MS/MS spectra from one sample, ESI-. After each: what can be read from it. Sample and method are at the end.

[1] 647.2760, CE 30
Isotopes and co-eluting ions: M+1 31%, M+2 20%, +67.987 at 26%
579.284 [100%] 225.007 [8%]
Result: A weak lead: SQMG 18:2, C27H48O11S, [M-H+HCOONa]-. This ion alone may not settle the call. Eluted at 430 s.
Fragment ions: 579.284 C27H47O11S-; 225.007 C6H9O7S-

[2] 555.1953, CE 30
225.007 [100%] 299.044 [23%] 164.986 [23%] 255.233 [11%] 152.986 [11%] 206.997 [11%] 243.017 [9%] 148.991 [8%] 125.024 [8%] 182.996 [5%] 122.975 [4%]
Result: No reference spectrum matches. Ranked ion formulas (unconfirmed): C25H36N2O8PS- 0.23. The spectrum may be mixed. Eluted at 452 s.

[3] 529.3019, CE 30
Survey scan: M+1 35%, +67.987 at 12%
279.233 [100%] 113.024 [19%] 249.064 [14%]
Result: C27H45O10-; most likely C27H46O10 as [M-H]-. No structure assigned. Eluted at 401 s.
Possible structures for C27H46O10 [M-H]- (probability): CCCCCC=CCC=CCCCCCCCC(=O)OCC(O)COC1OC(C(=O)O)C(O)C(O)C1O 16%; other 84%
Fragment ions: 279.233 C18H31O2-; 113.024 C5H5O3-

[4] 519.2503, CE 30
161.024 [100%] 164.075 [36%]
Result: Ion formula probably C30H35N2O6-. This ion alone may not settle the call. Eluted at 302 s.
Fragment ions: 161.024 C9H5O3-

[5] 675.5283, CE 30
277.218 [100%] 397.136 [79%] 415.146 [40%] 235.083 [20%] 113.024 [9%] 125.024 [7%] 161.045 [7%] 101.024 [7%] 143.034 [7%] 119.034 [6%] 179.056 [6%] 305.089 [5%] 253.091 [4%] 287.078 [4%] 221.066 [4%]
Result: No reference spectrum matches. No confident formula. Small ions: 125.024 C6H5O3-, 113.024 C5H5O3-, 101.024 C4H5O3-. The spectrum may be mixed. Eluted at 375 s.

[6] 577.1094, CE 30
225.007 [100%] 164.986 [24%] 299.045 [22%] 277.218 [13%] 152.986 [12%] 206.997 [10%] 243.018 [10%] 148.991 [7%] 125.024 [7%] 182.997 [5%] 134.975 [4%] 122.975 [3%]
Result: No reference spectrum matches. Ranked ion formulas (unconfirmed): C19H29O18S- 0.11. The spectrum may be mixed. Eluted at 405 s.

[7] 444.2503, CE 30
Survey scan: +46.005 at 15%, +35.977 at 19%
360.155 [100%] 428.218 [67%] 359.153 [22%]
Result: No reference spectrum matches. Ranked ion formulas (unconfirmed): C24H34N3O5- 0.17. Eluted at 486 s.

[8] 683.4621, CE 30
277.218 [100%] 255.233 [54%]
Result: [M+Na-2H]- of C36H71O8P; probably CCCCCCCCCCCCCCCC(=O)OCC(COP(=O)(O)OC)OC(=O)CCCCCCCCCCCCCCC or a near isomer. This ion alone may not settle the call. Eluted at 600 s.
Fragment ions: 277.218 C18H29O2-; 255.233 C16H31O2-

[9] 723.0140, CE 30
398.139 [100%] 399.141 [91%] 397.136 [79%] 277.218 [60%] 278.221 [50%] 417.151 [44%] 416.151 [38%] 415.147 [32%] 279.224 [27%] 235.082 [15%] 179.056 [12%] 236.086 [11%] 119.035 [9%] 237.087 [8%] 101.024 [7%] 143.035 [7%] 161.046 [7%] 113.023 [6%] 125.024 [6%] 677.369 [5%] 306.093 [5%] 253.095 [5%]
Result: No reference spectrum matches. No confident formula. Small ions: 143.035 C6H7O4-, 101.024 C4H5O3-. The spectrum may be mixed. Eluted at 376 s.

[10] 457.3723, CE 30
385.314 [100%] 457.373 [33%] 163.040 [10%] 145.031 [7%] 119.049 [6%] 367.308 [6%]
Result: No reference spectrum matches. Ranked ion formulas (unconfirmed): C27H53O3S- 0.16. Eluted at 519 s.

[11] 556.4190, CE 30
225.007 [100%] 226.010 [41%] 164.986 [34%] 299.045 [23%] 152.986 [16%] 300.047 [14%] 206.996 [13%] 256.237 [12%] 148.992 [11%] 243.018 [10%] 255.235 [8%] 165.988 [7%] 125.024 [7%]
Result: Likely multiply charged ion. This ion alone may not settle the call. The spectrum may be mixed. Eluted at 449 s.

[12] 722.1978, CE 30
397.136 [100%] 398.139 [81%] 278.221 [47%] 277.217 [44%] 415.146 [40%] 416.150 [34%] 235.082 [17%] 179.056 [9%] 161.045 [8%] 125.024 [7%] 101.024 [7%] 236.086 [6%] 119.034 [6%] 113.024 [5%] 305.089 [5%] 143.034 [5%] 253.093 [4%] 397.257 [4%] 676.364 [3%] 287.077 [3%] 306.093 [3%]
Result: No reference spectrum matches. No confident formula. Small ions: 113.024 C5H5O3-, 101.024 C4H5O3-. The spectrum may be mixed. Eluted at 377 s.

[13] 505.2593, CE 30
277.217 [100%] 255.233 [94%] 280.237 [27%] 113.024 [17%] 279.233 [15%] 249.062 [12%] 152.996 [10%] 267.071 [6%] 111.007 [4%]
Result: A weak lead: LPG 18:3, C24H43O9P, [M-H]-. The spectrum may be mixed. Eluted at 417 s.
Fragment ions: 279.233 C18H31O2-; 277.217 C18H29O2-; 255.233 C16H31O2-; 152.996 C3H6O5P-; 113.024 C5H5O3-

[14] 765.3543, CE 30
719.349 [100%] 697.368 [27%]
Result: Ion formula probably C33H58NaO18-. This ion alone may not settle the call. Eluted at 311 s.
Fragment ions: 719.349 C32H56NaO16-

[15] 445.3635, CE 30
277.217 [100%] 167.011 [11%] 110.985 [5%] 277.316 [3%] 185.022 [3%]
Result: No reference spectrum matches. Ranked ion formulas (unconfirmed): C24H49N2O5- 0.17. The spectrum may be mixed. Eluted at 463 s.

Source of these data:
Source: Ipomoea batatas
Acquired on: Shimadzu LCMS-9030
Strain: Blesbok
Method: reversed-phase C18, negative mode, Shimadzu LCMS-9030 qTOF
Material: leaves
Extract: 80% methanol
Run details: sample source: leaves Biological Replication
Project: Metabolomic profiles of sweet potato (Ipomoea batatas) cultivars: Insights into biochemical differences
